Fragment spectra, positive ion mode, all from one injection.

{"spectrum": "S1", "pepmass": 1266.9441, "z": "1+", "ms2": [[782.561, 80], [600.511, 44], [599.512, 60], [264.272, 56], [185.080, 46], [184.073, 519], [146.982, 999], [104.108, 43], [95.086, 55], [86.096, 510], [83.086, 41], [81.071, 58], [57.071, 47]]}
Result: Fragments with one fitting formula: 95.086 C7H11+, 86.096 C5H12N+, 81.071 C6H9+. Elutes at 5.5 min.

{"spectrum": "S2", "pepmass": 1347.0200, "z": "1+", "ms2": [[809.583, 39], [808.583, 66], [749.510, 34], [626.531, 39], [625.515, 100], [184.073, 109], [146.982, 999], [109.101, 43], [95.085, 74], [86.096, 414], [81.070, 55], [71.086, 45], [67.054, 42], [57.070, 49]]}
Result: Fragments with one fitting formula: 95.085 C7H11+, 86.096 C5H12N+, 81.070 C6H9+. Elutes at 5.6 min.

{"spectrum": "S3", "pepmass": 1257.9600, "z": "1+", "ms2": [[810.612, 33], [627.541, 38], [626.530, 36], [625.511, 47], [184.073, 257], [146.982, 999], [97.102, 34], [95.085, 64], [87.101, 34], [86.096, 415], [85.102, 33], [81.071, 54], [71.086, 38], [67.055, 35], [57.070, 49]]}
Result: Fragments with one fitting formula: 95.085 C7H11+, 86.096 C5H12N+, 81.071 C6H9+. Elutes at 5.6 min.

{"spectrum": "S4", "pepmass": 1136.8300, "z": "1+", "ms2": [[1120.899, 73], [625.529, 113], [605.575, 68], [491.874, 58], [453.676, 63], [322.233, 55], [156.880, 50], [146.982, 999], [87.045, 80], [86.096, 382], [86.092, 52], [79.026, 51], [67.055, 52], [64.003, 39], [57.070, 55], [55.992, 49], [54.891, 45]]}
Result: Fragments with one fitting formula: 87.045 C4H7O2+, 86.096 C5H12N+, 67.055 C5H7+, 57.070 C4H9+. Commonly read as 86.096 (leucine or isoleucine immonium), though other structures fit. Elutes at 6.2 min.

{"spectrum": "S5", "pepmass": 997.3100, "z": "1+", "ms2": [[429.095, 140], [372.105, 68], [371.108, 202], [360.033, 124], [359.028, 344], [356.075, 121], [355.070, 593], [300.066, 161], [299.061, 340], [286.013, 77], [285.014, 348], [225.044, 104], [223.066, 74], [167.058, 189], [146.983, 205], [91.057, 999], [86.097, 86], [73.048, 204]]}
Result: Reads as siloxane background ion. Elutes at 6.7 min.

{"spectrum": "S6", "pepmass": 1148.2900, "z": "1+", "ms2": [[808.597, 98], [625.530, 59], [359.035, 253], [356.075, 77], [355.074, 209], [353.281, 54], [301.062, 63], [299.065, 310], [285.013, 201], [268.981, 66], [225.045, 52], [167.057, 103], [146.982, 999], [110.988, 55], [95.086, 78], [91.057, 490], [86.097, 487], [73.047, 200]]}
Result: Fragments with one fitting formula: 95.086 C7H11+, 86.097 C5H12N+. Commonly read as 86.097 (leucine or isoleucine immonium), though other structures fit. Elutes at 6.8 min.

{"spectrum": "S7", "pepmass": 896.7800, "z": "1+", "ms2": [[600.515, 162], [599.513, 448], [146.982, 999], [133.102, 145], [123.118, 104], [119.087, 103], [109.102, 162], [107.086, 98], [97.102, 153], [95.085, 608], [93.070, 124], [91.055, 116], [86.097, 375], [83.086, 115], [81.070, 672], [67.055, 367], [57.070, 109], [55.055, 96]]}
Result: Fragments with one fitting formula: 109.102 C8H13+, 107.086 C8H11+, 97.102 C7H13+, 95.085 C7H11+, 93.070 C7H9+, 91.055 C7H7+, 86.097 C5H12N+, 83.086 C6H11+, 81.070 C6H9+, 67.055 C5H7+, 57.070 C4H9+, 55.055 C4H7+. Commonly read as 86.097 (leucine or isoleucine immonium), though other structures fit. Elutes at 7.1 min.

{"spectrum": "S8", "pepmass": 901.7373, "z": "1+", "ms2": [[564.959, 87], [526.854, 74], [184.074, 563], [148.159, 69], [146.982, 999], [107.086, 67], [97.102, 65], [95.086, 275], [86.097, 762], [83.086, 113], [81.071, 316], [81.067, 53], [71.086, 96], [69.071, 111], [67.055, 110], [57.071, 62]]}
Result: Fragments with one fitting formula: 107.086 C8H11+, 95.086 C7H11+, 86.097 C5H12N+, 83.086 C6H11+, 81.071 C6H9+, 71.086 C5H11+, 69.071 C5H9+, 67.055 C5H7+, 57.071 C4H9+. Elutes at 7.4 min.

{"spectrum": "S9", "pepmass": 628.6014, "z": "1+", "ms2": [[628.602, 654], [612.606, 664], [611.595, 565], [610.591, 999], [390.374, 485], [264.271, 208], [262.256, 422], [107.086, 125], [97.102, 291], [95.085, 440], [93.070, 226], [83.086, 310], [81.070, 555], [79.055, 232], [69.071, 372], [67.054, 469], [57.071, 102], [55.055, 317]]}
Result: Losses from the precursor: H2O to 610.591. Fragments with one fitting formula: 107.086 C8H11+, 97.102 C7H13+, 95.085 C7H11+, 93.070 C7H9+, 83.086 C6H11+, 81.070 C6H9+, 79.055 C6H7+, 69.071 C5H9+, 67.054 C5H7+, 57.071 C4H9+, 55.055 C4H7+. Elutes at 7.5 min.

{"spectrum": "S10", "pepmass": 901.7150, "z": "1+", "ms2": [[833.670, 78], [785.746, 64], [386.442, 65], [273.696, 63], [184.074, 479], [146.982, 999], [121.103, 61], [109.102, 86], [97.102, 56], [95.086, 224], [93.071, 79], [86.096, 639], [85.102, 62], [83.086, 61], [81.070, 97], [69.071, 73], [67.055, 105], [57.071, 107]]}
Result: Fragments with one fitting formula: 97.102 C7H13+, 95.086 C7H11+, 93.071 C7H9+, 86.096 C5H12N+, 85.102 C6H13+, 83.086 C6H11+, 81.070 C6H9+, 69.071 C5H9+, 67.055 C5H7+, 57.071 C4H9+. Elutes at 7.6 min.

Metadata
Sample origin: Homo sapiens
Mass spectrometer: Q Exactive
Preparation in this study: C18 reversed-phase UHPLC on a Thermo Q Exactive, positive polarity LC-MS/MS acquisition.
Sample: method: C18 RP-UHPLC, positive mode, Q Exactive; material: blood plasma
Project: ONR HumanStudy
MassIVE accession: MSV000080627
